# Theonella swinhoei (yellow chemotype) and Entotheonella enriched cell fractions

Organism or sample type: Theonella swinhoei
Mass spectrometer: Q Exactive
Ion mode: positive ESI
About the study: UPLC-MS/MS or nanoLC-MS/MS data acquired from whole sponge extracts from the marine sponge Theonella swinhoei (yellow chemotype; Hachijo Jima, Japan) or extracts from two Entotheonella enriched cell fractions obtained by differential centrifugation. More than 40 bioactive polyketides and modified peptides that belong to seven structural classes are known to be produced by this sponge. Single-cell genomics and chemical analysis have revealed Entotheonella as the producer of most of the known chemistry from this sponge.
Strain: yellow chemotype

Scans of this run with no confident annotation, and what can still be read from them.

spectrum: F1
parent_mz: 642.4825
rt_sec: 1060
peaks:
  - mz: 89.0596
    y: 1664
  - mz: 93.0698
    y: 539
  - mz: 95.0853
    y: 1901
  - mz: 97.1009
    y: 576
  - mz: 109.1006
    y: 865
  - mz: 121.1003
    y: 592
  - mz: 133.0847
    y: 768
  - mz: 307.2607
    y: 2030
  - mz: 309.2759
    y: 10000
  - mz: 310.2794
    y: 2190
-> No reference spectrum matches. Formula candidates: C43H64NO3+, score 0.30. By mass alone: 121.1003 C9H13+, 109.1006 C8H13+, 97.1009 C7H13+, 95.0853 C7H11+, 93.0698 C7H9+, 89.0596 C4H9O2+. Often a marker: 89.0596 (polyethylene glycol unit); isomers are possible.

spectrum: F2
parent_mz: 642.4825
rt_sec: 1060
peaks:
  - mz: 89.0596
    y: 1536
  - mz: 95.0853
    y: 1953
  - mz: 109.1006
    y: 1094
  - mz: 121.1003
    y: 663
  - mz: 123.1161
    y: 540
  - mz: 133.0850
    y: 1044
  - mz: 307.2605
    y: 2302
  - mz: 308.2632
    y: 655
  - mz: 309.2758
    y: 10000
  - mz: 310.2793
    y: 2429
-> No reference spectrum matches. No formula scored well. By mass alone: 123.1161 C9H15+, 121.1003 C9H13+, 109.1006 C8H13+, 95.0853 C7H11+, 89.0596 C4H9O2+. Often a marker: 89.0596 (polyethylene glycol unit); isomers are possible.

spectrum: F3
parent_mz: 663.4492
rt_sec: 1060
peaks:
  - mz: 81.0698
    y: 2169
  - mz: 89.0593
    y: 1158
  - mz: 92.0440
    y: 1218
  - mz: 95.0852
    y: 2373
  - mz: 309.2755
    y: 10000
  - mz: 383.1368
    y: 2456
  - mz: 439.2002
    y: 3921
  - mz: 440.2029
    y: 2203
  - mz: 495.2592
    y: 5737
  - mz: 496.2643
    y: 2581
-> Likely formula C42H63O4P ([M+H]+, ion C42H64O4P+). Much of the strong signal is not assigned to this ion.

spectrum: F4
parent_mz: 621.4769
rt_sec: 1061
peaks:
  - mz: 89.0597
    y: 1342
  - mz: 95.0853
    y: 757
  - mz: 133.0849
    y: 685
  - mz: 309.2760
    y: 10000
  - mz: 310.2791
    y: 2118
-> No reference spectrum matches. No formula scored well. By mass alone: 95.0853 C7H11+, 89.0597 C4H9O2+.

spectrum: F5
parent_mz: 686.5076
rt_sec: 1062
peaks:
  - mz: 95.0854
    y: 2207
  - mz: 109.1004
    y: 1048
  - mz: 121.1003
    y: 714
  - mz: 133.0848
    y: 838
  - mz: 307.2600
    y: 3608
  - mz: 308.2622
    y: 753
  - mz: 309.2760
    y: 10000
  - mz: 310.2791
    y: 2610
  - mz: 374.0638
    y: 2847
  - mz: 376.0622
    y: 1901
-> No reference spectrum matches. Formula candidates: C38H73NO7P+, score 0.78. The first would be C38H72NO7P as [M+H]+. If C38H73NO7P+: fragments: 309.2760 C20H37O2+, 307.2600 C20H35O2+, 121.1003 C9H13+, 109.1004 C8H13+, 95.0854 C7H11+.

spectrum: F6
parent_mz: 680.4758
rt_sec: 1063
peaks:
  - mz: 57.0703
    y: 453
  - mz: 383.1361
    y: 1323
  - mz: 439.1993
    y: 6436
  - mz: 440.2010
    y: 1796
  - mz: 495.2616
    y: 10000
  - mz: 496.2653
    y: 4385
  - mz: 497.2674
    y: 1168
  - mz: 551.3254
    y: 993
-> Ion formula probably C42H67NO4P+. This ion alone may not settle the call. Confidence 0.71.
Annotated peaks: 57.0703 = C4H9+ | 439.1993 = C26H32O4P+ | 495.2616 = C30H40O4P+ | 551.3254 = C34H48O4P+

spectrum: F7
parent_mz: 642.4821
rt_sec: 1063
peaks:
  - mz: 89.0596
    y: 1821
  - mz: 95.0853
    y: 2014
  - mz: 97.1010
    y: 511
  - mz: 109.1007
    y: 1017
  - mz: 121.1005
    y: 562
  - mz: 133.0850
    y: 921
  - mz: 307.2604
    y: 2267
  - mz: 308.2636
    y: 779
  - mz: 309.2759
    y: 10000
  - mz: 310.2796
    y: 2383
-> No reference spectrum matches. Formula candidates: C43H64NO3+, score 0.09. By mass alone: 121.1005 C9H13+, 109.1007 C8H13+, 97.1010 C7H13+, 95.0853 C7H11+, 89.0596 C4H9O2+. Often a marker: 89.0596 (polyethylene glycol unit); isomers are possible.

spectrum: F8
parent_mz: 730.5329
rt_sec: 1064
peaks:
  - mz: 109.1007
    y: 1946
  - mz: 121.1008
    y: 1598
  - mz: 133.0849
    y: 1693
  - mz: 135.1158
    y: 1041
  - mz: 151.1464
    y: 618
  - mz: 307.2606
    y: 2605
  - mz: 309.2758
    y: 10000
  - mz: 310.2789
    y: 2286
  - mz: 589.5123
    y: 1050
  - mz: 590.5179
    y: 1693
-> Ion formula probably C40H77NO8P+. Class: Glycerophospholipids. Confidence 0.84.
Annotated peaks: 109.1007 = C8H13+ | 121.1008 = C9H13+ | 135.1158 = C10H15+ | 151.1464 = C11H19+ | 307.2606 = C20H35O2+ | 309.2758 = C20H37O2+

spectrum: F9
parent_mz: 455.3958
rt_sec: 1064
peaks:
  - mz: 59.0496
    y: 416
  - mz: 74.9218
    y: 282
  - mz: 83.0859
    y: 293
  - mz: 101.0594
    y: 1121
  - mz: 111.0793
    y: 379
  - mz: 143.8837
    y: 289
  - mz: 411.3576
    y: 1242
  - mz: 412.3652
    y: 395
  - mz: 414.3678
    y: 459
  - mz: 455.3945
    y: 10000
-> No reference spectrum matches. No formula scored well. By mass alone: 101.0594 C5H9O2+.

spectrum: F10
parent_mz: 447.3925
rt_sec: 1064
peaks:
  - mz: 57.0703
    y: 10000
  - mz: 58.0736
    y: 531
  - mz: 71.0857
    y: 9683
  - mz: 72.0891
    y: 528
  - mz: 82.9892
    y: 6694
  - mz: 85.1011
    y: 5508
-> Likely formula C26H55O3P ([M+H]+, ion C26H56O3P+). Confidence 0.88.
Annotated peaks: 57.0703 = C4H9+ | 71.0857 = C5H11+ | 82.9892 = H4O3P+ | 85.1011 = C6H13+
Structure candidates for C26H55O3P [M+H]+, most likely first: ditridecyl hydrogen phosphite, CCCCCCCCCCCCCOP(O)OCCCCCCCCCCCCC: 0.30 | bis(11-methyldodecyl) hydrogen phosphite, CC(C)CCCCCCCCCCOP(O)OCCCCCCCCCCC(C)C: 0.07 | octyl bis(3,5,5-trimethylhexyl) phosphite, CCCCCCCCOP(OCCC(C)CC(C)(C)C)OCCC(C)CC(C)(C)C: 0.04 | decyl dioctyl phosphite, CCCCCCCCCCOP(OCCCCCCCC)OCCCCCCCC: 0.04 | CC(C)CCCCCCCOP(OCCCCCC(C)C)OCCCCCC(C)C (in silico): 0.03 | something else: 0.52

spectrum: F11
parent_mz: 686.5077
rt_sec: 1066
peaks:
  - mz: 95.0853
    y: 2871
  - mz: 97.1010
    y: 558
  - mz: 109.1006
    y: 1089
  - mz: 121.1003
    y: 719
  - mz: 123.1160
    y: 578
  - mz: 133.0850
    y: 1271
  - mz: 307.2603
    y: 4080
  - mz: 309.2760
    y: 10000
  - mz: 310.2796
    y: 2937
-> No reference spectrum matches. Formula candidates: C38H73NO7P+, score 0.76. The first would be C38H72NO7P as [M+H]+. If C38H73NO7P+: fragment formulas: 309.2760 C20H37O2+, 307.2603 C20H35O2+, 123.1160 C9H15+, 121.1003 C9H13+, 109.1006 C8H13+, 97.1010 C7H13+, 95.0853 C7H11+.

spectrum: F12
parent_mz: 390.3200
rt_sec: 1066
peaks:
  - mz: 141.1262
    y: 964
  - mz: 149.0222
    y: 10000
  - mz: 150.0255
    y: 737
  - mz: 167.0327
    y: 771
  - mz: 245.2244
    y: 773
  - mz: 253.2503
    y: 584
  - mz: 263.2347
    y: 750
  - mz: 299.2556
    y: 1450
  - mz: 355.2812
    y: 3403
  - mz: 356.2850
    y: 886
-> The ion is C21H44NO5+. A better scan would help confirm this.

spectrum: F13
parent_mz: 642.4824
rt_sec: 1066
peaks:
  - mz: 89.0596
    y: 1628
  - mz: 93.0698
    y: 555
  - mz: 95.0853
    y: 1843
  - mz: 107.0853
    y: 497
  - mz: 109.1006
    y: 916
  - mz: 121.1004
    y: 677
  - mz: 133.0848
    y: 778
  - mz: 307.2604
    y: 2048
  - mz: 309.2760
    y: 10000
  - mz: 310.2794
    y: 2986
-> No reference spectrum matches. Formula candidates: C43H64NO3+, score 0.21. By mass alone: 121.1004 C9H13+, 109.1006 C8H13+, 95.0853 C7H11+, 93.0698 C7H9+, 89.0596 C4H9O2+. Often a marker: 89.0596 (polyethylene glycol unit); isomers are possible.

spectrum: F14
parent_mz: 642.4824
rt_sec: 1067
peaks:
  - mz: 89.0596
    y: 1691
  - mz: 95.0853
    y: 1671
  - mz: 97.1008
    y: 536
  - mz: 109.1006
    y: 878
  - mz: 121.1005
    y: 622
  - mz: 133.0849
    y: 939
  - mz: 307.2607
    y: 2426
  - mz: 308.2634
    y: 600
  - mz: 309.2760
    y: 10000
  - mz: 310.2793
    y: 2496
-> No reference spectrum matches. Formula candidates: C43H64NO3+, score 0.22. By mass alone: 121.1005 C9H13+, 109.1006 C8H13+, 97.1008 C7H13+, 95.0853 C7H11+, 89.0596 C4H9O2+. Often a marker: 89.0596 (polyethylene glycol unit); isomers are possible.

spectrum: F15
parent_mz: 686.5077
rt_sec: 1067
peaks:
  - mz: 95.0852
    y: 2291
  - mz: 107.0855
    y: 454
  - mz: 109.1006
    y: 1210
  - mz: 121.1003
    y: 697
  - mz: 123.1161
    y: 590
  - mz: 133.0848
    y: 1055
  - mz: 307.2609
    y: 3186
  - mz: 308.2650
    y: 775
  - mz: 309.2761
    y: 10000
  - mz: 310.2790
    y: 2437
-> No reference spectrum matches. No formula scored well. By mass alone: 123.1161 C9H15+, 121.1003 C9H13+, 109.1006 C8H13+, 95.0852 C7H11+.
